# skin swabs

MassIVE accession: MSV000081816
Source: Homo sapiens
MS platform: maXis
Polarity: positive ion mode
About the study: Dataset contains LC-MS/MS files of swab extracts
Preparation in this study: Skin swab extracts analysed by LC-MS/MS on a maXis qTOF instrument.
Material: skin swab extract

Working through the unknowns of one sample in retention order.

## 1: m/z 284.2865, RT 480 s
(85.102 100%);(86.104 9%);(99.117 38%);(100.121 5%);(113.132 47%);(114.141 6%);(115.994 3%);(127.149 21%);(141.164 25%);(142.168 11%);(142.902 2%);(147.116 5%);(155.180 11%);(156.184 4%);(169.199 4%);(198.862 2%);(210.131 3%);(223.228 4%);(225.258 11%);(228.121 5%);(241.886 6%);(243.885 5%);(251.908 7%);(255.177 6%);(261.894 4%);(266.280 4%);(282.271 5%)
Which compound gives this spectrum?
Formula: undetermined. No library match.

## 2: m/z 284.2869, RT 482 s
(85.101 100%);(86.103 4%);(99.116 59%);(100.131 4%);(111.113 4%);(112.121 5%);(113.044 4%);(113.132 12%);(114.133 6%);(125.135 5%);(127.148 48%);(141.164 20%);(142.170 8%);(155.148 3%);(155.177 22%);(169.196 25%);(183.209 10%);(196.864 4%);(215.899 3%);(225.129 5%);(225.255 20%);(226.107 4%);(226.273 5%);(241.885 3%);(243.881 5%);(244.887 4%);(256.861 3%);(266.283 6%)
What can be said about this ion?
Formula: undetermined. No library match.

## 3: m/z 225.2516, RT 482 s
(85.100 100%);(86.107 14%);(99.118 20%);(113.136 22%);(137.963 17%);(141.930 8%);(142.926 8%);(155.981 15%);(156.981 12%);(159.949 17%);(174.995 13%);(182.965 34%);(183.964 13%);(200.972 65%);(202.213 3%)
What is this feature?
Formula: undetermined. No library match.

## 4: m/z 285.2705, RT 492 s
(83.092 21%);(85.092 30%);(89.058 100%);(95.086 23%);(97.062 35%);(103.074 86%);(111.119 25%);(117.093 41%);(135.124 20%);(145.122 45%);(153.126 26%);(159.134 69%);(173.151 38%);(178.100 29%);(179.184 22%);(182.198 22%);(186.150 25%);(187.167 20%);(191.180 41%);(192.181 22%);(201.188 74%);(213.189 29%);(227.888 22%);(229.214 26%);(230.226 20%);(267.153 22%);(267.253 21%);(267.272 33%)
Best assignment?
Formula: undetermined. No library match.

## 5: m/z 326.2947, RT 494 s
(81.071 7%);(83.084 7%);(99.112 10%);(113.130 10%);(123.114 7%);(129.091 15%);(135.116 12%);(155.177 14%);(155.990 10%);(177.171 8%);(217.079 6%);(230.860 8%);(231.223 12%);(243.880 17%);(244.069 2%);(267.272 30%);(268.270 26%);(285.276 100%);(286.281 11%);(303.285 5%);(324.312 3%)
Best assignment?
Low-mass fragments fit 83.084 C6H11+, 81.071 C6H9+. Formula: undetermined. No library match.

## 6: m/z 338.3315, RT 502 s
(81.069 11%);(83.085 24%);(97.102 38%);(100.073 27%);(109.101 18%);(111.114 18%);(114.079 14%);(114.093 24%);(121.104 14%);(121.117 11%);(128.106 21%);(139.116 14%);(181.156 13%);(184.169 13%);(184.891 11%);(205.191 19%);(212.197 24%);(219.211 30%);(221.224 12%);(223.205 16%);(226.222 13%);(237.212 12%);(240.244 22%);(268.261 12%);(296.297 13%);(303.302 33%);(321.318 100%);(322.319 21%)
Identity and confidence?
Low-mass fragments fit 114.093 C6H12NO+, 97.102 C7H13+, 83.085 C6H11+. Formula: undetermined. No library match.

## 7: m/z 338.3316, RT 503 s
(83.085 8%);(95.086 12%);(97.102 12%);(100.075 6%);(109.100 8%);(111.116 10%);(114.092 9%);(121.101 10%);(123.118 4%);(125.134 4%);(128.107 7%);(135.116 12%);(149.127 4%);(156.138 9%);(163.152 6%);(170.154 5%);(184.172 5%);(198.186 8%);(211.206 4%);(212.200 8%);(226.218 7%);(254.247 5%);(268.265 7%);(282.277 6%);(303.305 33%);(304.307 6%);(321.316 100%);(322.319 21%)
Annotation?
Low-mass fragments fit 111.116 C8H15+, 97.102 C7H13+, 95.086 C7H11+, 83.085 C6H11+. Formula: undetermined. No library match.

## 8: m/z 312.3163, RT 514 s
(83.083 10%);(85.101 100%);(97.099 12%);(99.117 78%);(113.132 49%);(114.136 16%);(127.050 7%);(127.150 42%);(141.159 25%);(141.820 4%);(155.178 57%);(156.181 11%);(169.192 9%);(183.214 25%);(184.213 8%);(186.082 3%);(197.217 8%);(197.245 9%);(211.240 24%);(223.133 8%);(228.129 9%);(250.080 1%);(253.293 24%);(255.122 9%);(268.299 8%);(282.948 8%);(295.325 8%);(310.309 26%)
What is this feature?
Low-mass fragments fit 99.117 C7H15+, 97.099 C7H13+, 85.101 C6H13+. Formula: undetermined. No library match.

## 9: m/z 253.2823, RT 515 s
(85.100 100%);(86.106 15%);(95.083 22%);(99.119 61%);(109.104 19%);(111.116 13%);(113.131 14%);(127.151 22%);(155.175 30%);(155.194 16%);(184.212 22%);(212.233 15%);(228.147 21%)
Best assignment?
Formula: undetermined. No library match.

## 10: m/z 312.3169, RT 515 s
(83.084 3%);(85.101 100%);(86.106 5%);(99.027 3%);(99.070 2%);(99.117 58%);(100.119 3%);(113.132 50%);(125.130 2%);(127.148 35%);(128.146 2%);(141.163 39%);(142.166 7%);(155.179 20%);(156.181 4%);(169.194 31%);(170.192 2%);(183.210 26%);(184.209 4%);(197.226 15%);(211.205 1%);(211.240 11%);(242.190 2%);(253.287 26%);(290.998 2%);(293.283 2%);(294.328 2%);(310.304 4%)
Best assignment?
Low-mass fragments fit 99.117 C7H15+, 85.101 C6H13+. Formula: undetermined. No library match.

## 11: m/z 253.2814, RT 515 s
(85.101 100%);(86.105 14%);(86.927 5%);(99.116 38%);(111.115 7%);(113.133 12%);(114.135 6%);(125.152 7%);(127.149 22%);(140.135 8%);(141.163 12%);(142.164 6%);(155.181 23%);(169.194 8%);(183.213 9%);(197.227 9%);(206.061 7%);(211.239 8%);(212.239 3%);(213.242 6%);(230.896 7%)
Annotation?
Formula: undetermined. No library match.

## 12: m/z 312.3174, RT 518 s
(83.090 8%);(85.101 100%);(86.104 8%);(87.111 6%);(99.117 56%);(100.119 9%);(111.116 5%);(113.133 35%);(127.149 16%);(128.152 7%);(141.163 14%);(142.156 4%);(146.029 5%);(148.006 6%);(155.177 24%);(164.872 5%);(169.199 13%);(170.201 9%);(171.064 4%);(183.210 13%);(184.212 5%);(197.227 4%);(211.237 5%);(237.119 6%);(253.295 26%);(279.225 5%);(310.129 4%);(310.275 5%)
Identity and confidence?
Low-mass fragments fit 99.117 C7H15+, 85.101 C6H13+. Formula: undetermined. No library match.

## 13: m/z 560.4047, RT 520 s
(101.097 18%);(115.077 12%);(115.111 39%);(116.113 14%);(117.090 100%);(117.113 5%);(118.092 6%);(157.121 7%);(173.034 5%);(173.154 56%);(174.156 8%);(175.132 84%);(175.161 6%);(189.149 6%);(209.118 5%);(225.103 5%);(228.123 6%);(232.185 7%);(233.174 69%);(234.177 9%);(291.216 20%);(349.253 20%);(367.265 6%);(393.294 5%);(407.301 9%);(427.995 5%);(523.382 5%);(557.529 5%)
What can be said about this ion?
Low-mass fragments fit 115.077 C6H11O2+. Candidate ion formulas, none certain: C30H59NO6P+ 0.38. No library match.

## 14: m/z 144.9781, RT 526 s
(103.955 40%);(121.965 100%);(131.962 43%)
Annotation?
Likely inorganic or metal-containing ion. Estimated probability 0.80.

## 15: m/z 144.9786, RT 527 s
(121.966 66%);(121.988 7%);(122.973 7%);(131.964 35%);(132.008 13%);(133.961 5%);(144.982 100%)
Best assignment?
Likely inorganic or metal-containing ion. A better scan would help confirm this. Estimated probability 0.67.

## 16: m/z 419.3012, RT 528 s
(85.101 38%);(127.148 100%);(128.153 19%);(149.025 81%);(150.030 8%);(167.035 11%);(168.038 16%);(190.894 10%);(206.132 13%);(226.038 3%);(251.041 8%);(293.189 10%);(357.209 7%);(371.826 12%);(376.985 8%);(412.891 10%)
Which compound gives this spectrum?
Low-mass fragments fit 127.148 C9H19+, 85.101 C6H13+. Formula: undetermined. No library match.

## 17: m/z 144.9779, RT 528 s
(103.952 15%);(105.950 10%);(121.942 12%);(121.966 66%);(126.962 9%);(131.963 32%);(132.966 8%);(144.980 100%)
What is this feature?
Likely inorganic or metal-containing ion. Estimated probability 0.80.

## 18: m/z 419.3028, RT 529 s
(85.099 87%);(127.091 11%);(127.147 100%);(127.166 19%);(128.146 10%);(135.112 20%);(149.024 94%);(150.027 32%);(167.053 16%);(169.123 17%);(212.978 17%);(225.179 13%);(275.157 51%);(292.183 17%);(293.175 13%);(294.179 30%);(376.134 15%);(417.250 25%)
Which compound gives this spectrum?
Low-mass fragments fit 127.147 C9H19+, 85.099 C6H13+. Formula: undetermined. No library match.

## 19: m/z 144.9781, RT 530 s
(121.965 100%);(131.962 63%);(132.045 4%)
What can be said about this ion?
Likely inorganic or metal-containing ion. A better scan would help confirm this. Estimated probability 0.78.
